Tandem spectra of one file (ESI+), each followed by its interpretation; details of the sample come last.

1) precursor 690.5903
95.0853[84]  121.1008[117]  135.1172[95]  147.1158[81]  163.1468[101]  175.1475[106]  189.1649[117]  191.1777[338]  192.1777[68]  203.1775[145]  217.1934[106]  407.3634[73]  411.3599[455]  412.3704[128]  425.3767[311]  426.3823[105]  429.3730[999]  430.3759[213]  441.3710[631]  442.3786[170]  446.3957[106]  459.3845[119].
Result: Low-mass fragments fit 163.1468 C12H19+, 147.1158 C11H15+, 95.0853 C7H11+. It comes off at 12.5 min.

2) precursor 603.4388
95.0849[20] [C7H11+]  109.1002[39] [C8H13+]  131.0853[18] [C10H11+]  147.1148[28]  149.1303[31]  151.0757[36]  159.1151[19] [C12H15+]  163.0735[20] [C10H11O2+]  191.0699[25] [C11H11O3+]  193.0845[116] [C11H13O3+]  203.1771[39] [C15H23+]  283.2024[32] [C20H27O+]  285.2199[59] [C20H29O+]  301.2243[20]  303.2305[43] [C20H31O2+]  343.2252[129] [C22H31O3+]  433.2700[34] [C29H37O3+]  439.2854[24]  567.4150[33] [C40H55O2+]  585.4262[123] [C40H57O3+]  586.4332[21] [C40H58O3+•]  603.4354[999] [precursor].
Result: Ion formula probably C40H59O4+. Estimated probability 0.80. It comes off at 12.6 min.

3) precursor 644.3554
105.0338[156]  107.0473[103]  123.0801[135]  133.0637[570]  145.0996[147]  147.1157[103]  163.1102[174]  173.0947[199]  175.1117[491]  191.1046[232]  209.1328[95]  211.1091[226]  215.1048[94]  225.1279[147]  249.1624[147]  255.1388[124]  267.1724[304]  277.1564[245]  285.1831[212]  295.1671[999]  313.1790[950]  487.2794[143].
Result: Low-mass fragments fit 147.1157 C11H15+, 145.0996 C11H13+, 123.0801 C8H11O+. It comes off at 12.8 min.

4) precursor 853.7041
177.1624[114] [C13H21+]  191.1427[77] [C13H19O+]  203.1781[59] [C15H23+]  217.1931[170] [C16H25+]  231.1744[53] [C16H23O+]  409.3453[575] [C29H45O+]  410.3489[93]  427.3557[999] [C29H47O2+]  428.3611[169].
Result: Ion formula probably C58H93O4+. Estimated probability 0.77. It comes off at 12.9 min.

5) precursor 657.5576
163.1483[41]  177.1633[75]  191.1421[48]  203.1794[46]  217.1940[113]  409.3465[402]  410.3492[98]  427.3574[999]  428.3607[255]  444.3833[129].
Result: Formula candidates: C46H73O2+ 0.55. If C46H73O2+: assigned ions: 427.3574 C29H47O2+, 409.3465 C29H45O+, 217.1940 C16H25+, 203.1794 C15H23+, 191.1421 C13H19O+, 177.1633 C13H21+, 163.1483 C12H19+. It comes off at 12.9 min.

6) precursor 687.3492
107.0475[177] [C7H7O+]  109.1018[78]  121.0990[78]  177.1273[546] [C12H17O+]  195.1153[72] [C15H15+]  197.1277[72]  223.1078[99] [C14H16NaO+]  233.1312[103] [C18H17+]  237.1582[78]  247.1485[131]  251.1030[89] [C15H16NaO2+]  251.1440[93]  265.1597[283]  275.1385[69] [C18H20NaO+]  283.1691[95] [C19H23O2+]  293.1519[521] [C20H21O2+]  311.1622[999] [C20H23O3+]  312.1701[80]  423.3583[71]  427.3531[189]  455.3524[69] [C30H47O3+]  475.2115[68] [C29H31O6+].
Result: Ion C39H52NaO9+, likely [M+Na]+ of C39H52O9; structure open. This scan alone may not settle the call. Estimated probability 0.85. It comes off at 12.9 min.

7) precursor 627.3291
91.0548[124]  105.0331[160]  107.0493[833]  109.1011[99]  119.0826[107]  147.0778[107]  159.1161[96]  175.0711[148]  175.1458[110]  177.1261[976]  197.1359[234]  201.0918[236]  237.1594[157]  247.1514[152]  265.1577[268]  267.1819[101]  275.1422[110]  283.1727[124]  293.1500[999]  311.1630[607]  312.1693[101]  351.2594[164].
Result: Low-mass fragments fit 159.1161 C12H15+, 109.1011 C8H13+, 107.0493 C7H7O+, 91.0548 C7H7+. It comes off at 13.0 min.

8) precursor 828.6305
81.0713[505]  93.0690[607] [C7H9+]  95.0849[882] [C7H11+]  105.0680[381]  107.0833[437]  109.1015[508] [C8H13+]  119.0839[603] [C9H11+]  121.0992[999]  125.0968[450]  133.0999[484]  135.1175[358]  145.0996[551] [C11H13+]  147.1138[581]  149.1320[517]  159.1164[779] [C12H15+]  161.1356[848]  173.1315[498] [C13H17+]  175.1466[667] [C13H19+]  229.1398[432]  269.1770[627] [C18H23NO+•]  337.2737[821]  531.4000[352] [C33H55O5+].
Result: Ion formula probably C50H86NO8+. Estimated probability 0.54. It comes off at 13.0 min.

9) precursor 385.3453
85.0635[26] [C5H9O+]  95.0857[65] [C7H11+]  109.0995[51] [C8H13+]  111.0790[582] [C7H11O+]  112.0830[31]  121.1014[53]  123.1155[73] [C9H15+]  135.1163[42] [C10H15+]  137.1331[79]  149.1305[74]  151.1479[38] [C11H19+]  163.1457[41]  165.1260[89] [C11H17O+]  179.1420[82] [C12H19O+]  191.1840[37]  203.1848[31]  205.1930[238] [C15H25+]  233.1845[48]  235.2049[44] [C16H27O+]  247.2069[73]  287.2729[100] [C21H35+]  385.3438[999] [precursor].
Result: Ion formula probably C27H45O+. Estimated probability 0.75. It comes off at 13.1 min.

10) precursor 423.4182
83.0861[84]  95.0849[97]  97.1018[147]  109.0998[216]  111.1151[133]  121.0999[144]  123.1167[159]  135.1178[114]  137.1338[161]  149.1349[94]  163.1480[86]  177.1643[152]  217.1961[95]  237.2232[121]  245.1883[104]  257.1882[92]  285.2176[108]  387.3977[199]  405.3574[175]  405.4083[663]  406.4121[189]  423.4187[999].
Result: Ion formula probably C28H55O2+. It comes off at 13.2 min.

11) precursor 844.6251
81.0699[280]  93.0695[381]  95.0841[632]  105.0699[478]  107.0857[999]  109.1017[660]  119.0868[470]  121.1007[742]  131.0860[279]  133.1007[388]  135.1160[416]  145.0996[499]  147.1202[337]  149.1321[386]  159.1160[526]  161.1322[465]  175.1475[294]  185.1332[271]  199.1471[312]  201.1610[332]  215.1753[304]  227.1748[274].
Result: Low-mass fragments fit 159.1160 C12H15+, 145.0996 C11H13+, 135.1160 C10H15+, 107.0857 C8H11+, 105.0699 C8H9+, 93.0695 C7H9+, 81.0699 C6H9+. It comes off at 13.3 min.

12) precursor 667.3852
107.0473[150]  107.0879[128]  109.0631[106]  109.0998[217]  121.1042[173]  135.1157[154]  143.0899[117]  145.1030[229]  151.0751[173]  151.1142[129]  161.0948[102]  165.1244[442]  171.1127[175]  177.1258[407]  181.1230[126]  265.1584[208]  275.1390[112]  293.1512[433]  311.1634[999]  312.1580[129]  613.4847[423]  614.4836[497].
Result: Low-mass fragments fit 135.1157 C10H15+, 109.0998 C8H13+. It comes off at 13.3 min.

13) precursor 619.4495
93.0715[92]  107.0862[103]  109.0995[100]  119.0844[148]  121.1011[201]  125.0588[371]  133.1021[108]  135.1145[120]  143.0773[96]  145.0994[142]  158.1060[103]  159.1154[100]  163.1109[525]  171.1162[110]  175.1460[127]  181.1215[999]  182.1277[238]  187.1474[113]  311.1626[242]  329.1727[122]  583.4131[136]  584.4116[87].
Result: Low-mass fragments fit 171.1162 C13H15+, 159.1154 C12H15+, 119.0844 C9H11+. It comes off at 13.3 min.

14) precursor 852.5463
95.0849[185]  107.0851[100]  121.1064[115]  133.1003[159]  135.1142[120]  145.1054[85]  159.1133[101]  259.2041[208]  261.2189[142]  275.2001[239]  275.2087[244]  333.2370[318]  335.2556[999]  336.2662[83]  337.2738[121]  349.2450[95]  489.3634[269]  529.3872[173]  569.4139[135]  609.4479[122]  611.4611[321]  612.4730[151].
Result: Low-mass fragments fit 107.0851 C8H11+, 95.0849 C7H11+. It comes off at 13.3 min.

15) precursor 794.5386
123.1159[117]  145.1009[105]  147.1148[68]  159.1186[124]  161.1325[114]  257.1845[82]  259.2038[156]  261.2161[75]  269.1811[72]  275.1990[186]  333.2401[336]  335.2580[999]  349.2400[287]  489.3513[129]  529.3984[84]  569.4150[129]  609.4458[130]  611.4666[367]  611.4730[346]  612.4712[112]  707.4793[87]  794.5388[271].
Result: Low-mass fragments fit 145.1009 C11H13+, 123.1159 C9H15+. It comes off at 13.3 min.

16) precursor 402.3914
85.1001[131] [C6H13+]  97.1007[108] [C7H13+]  111.1180[94]  139.1101[96] [C9H15O+]  153.1240[97]  157.1221[133] [C9H17O2+]  167.1409[141]  171.1376[118] [C10H19O2+]  181.1596[114]  185.1519[138] [C11H21O2+]  199.1676[106] [C12H23O2+]  213.1877[106]  223.2053[107]  227.2001[149]  241.2146[131]  255.2303[95]  269.2460[137]  331.3351[265] [C24H43+]  349.3448[999] [C24H45O+]  350.3501[131]  367.3574[728] [C24H47O2+]  368.3580[117].
Result: Tentatively 10-hydroxytetracosanoic acid, CCCCCCCCCCCCCCC(O)CCCCCCCCC(=O)O or a related isomer (C24H48O3, [M+NH4]+). Likely class: Fatty Acyls. Estimated probability 0.50. It comes off at 13.5 min.

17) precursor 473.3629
95.0874[161]  107.0838[180]  109.1023[211]  121.1006[265]  133.1017[140]  147.1161[173] [C11H15+]  149.1313[170]  161.1318[147]  163.1469[273] [C12H19+]  165.0896[200] [C10H13O2+]  189.1630[378] [C14H21+]  191.1788[410] [C14H23+]  217.1941[165] [C16H25+]  413.3409[204] [C28H45O2+]  421.3447[160]  437.3392[360] [C30H45O2+]  439.3563[645]  441.3357[167] [C29H45O3+]  455.3491[999] [C30H47O3+]  456.3538[382]  457.3644[685]  473.3627[912] [precursor].
Result: Ion formula probably C30H49O4+. Another ion of the same compound would help confirm this. Estimated probability 0.81. It comes off at 13.5 min.

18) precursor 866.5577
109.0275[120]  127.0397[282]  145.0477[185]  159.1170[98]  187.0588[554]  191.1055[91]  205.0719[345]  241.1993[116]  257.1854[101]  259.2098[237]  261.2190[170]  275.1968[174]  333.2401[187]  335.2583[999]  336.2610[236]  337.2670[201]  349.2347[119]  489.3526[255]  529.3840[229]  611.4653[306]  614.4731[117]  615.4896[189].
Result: Low-mass fragments fit 159.1170 C12H15+. It comes off at 13.5 min.

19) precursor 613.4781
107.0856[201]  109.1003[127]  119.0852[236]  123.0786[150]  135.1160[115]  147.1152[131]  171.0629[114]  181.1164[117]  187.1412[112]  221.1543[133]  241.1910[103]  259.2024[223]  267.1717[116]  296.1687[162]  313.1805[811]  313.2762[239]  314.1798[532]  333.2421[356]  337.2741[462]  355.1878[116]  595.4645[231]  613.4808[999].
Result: Losses from the precursor: H2O to 595.4645. Low-mass fragments fit 135.1160 C10H15+, 119.0852 C9H11+, 109.1003 C8H13+, 107.0856 C8H11+. It comes off at 13.5 min.

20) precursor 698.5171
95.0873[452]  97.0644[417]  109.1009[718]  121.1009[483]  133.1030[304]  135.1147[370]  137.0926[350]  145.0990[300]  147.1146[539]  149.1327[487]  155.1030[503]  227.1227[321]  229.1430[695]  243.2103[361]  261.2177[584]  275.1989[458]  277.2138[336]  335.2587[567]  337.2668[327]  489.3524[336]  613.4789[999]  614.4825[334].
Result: Low-mass fragments fit 109.1009 C8H13+. It comes off at 13.5 min.

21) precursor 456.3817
95.0844[44] [C7H11+]  109.1009[48] [C8H13+]  123.1156[47] [C9H15+]  141.1258[48] [C9H17O+]  147.1173[41]  159.1154[53] [C12H15+]  187.1463[51] [C14H19+]  189.1648[76]  215.1767[43]  233.1903[194]  421.3415[162] [C30H45O+]  421.4015[215]  422.4088[50]  423.4192[86]  437.3439[52]  437.3720[49]  438.3480[42]  439.3557[999] [C30H47O2+]  439.4125[443]  440.3584[213]  440.4151[90]  456.3828[226] [precursor].
Result: Ion formula probably C30H50NO2+. Estimated probability 0.90. It comes off at 13.6 min.

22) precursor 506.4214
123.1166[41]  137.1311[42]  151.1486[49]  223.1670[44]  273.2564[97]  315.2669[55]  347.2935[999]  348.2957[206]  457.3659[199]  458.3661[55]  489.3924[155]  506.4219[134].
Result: Formula candidates: C31H56NO4+ 0.36; C28H60NO4S+ 0.26. Losses from the precursor: NH3 to 489.3924. It comes off at 13.6 min.

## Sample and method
Organism or sample type: Euphorbia lathyris
MS platform: Maxis II q-TOF
Preparation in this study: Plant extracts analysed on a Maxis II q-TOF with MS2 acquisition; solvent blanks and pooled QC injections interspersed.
Data set: Various plant parts
